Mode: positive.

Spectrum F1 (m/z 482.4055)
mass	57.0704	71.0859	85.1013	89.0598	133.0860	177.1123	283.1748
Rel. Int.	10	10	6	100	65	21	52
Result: C25H56NO7+; most likely C25H52O7 as [M+NH4]+. No structure assigned. Likely class: Organooxygen compounds. Confidence 0.88. It comes off at 335 s.
Annotated peaks: 283.1748 C12H27O7+; 85.1013 C6H13+; 71.0859 C5H11+; 57.0704 C4H9+
Chance of each structure for C25H52O7 [M+NH4]+: CCCCCCCCCCCCCOCCOCCOCCOCCOCCOCCO, p=27%; CCCCCCCCCCCC(C)OCCOCCOCCOCCOCCOCCO (in silico), p=8%; not listed, p=65%

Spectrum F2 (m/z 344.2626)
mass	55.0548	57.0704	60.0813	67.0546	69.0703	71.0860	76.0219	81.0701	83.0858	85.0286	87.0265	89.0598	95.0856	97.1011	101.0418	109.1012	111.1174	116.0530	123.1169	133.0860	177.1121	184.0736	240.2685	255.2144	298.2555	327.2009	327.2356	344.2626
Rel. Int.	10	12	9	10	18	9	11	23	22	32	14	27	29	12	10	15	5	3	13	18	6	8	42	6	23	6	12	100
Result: C19H38NO2S+; most likely C19H37NO2S as [M+H]+. No structure assigned. This scan alone may not settle the call. Confidence 0.77. It comes off at 337 s.
Annotated peaks: 344.2626 C19H38NO2S+ (precursor); 327.2356 C19H35O2S+ (loss of NH3); 298.2555 C18H36NS+ (loss of CH2O2); 255.2144 C16H31S+ (loss of C3H7NO2); 240.2685 C16H34N+; 123.1169 C9H15+; 116.0530 C5H10NS+; 111.1174 C8H15+; 109.1012 C8H13+; 101.0418 C5H9S+; 97.1011 C7H13+; 95.0856 C7H11+; 87.0265 C4H7S+; 85.0286 C4H5O2+; 83.0858 C6H11+; 81.0701 C6H9+; 76.0219 C2H6NS+; 71.0860 C5H11+; 69.0703 C5H9+; 67.0546 C5H7+; 60.0813 C3H10N+; 57.0704 C4H9+; 55.0548 C4H7+
Chance of each structure for C19H37NO2S [M+H]+: CCCCCCCCCCCCCCCC1NC(C(=O)O)CS1 (in silico), p=15%; not listed, p=85%

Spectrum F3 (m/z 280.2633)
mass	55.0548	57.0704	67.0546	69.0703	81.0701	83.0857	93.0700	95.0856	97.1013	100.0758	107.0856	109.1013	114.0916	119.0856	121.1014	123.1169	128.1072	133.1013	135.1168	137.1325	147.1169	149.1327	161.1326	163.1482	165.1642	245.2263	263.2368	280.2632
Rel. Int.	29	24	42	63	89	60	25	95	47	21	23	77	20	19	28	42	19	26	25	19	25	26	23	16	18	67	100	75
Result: Tentatively the lipid FA 18:2 amide (C18H33NO, [M+H]+). Confidence 0.56. It comes off at 332 s.
Annotated peaks: 280.2632 C18H34NO+ (precursor); 263.2368 C18H31O+ (loss of NH3); 245.2263 C18H29+ (loss of H2O + NH3); 165.1642 C12H21+; 163.1482 C12H19+; 149.1327 C11H17+; 147.1169 C11H15+; 137.1325 C10H17+; 135.1168 C10H15+; 133.1013 C10H13+; 128.1072 C7H14NO+; 123.1169 C9H15+; 121.1014 C9H13+; 119.0856 C9H11+; 114.0916 C6H12NO+; 109.1013 C8H13+; 107.0856 C8H11+; 100.0758 C5H10NO+; 97.1013 C7H13+; 95.0856 C7H11+; 93.0700 C7H9+; 83.0857 C6H11+; 81.0701 C6H9+; 69.0703 C5H9+; 67.0546 C5H7+; 57.0704 C4H9+; 55.0548 C4H7+

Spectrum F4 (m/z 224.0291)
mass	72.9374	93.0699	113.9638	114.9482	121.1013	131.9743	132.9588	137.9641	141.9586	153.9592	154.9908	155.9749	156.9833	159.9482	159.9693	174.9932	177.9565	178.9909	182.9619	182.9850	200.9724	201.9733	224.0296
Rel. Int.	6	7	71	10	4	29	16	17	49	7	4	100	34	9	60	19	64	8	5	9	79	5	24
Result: Likely inorganic or metal-containing ion. Confidence 0.80. It comes off at 335 s.

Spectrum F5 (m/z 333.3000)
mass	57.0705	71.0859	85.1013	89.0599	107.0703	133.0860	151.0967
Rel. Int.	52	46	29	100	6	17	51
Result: [M+H]+ of C19H40O4; a weak lead is 2-[2-(2-tridecoxyethoxy)ethoxy]ethanol, CCCCCCCCCCCCCOCCOCCOCCO or something close to it. Likely class: Organooxygen compounds. Confidence 0.65. It comes off at 333 s.
Annotated peaks: 151.0967 C6H15O4+; 107.0703 C4H11O3+; 85.1013 C6H13+; 71.0859 C5H11+; 57.0705 C4H9+
Chance of each structure for C19H40O4 [M+H]+: 2-[2-(2-tridecoxyethoxy)ethoxy]ethanol, CCCCCCCCCCCCCOCCOCCOCCO, p=65%; 2-[2-[2-(11-methyldodecoxy)ethoxy]ethoxy]ethanol, CC(C)CCCCCCCCCCOCCOCCOCCO, p=4%; not listed, p=31%

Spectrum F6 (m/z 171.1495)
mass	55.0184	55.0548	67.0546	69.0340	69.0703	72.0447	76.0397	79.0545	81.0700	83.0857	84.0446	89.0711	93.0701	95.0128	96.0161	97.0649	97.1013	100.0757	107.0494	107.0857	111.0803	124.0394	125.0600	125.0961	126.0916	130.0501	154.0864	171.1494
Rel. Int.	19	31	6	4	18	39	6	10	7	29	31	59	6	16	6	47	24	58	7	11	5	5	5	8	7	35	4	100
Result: [M+H]+ of C9H18N2O; a weak lead is 3-Cyclohexyl-1,1-dimethylurea, CN(C)C(=O)NC1CCCCC1 or something close to it. Confidence 0.55. It comes off at 333 s.
Annotated peaks: 171.1494 C9H19N2O+ (precursor); 126.0916 C7H12NO+ (loss of C2H7N); 125.0961 C8H13O+ (loss of CH6N2); 111.0803 C7H11O+ (loss of C2H8N2); 107.0857 C8H11+ (loss of CH8N2O); 100.0757 C5H10NO+ (loss of C4H9N); 97.1013 C7H13+ (loss of C2H6N2O); 97.0649 C6H9O+ (loss of C3H10N2); 93.0701 C7H9+ (loss of C2H10N2O); 89.0711 C3H9N2O+ (loss of C6H10); 84.0446 C4H6NO+ (loss of C5H13N); 83.0857 C6H11+ (loss of C3H8N2O); 81.0700 C6H9+ (loss of C3H10N2O); 79.0545 C6H7+ (loss of C3H12N2O); 72.0447 C3H6NO+ (loss of C6H13N); 69.0703 C5H9+; 69.0340 C4H5O+; 67.0546 C5H7+; 55.0548 C4H7+; 55.0184 C3H3O+
Chance of each structure for C9H18N2O [M+H]+: 3-Cyclohexyl-1,1-dimethylurea, CN(C)C(=O)NC1CCCCC1, p=43%; not listed, p=57%

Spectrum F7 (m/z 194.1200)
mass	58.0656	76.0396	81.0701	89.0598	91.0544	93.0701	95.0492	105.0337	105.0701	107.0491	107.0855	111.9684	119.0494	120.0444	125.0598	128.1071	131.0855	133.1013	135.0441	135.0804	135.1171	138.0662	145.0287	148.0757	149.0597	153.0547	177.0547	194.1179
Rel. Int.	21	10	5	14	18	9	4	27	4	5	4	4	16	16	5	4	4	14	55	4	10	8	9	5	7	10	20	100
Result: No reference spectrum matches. Formula: undetermined. Low-mass fragments fit 89.0598 C4H9O2+, 76.0396 C2H6NO2+, 58.0656 C3H8N+. It comes off at 336 s.

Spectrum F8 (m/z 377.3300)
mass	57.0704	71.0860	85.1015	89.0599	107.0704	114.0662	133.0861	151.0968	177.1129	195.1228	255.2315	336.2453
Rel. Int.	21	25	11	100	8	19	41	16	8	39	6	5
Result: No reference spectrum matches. Formula: undetermined. Low-mass fragments fit 114.0662 C4H8N3O+, 107.0704 C4H11O3+, 89.0599 C4H9O2+, 85.1015 C6H13+, 71.0860 C5H11+, 57.0704 C4H9+. It comes off at 336 s.

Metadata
Organism: Homo sapiens
Acquired on: Q Exactive
Preparation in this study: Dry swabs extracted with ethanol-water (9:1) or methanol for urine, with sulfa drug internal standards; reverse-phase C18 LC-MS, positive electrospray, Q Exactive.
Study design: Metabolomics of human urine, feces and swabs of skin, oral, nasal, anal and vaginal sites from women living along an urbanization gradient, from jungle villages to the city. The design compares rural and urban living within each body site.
This injection: material: urine; method: C18 positive ESI, Q Exactive; extract: methanol; clinical group: healthy
Title: Amerindians UrbanizationGradient
Repository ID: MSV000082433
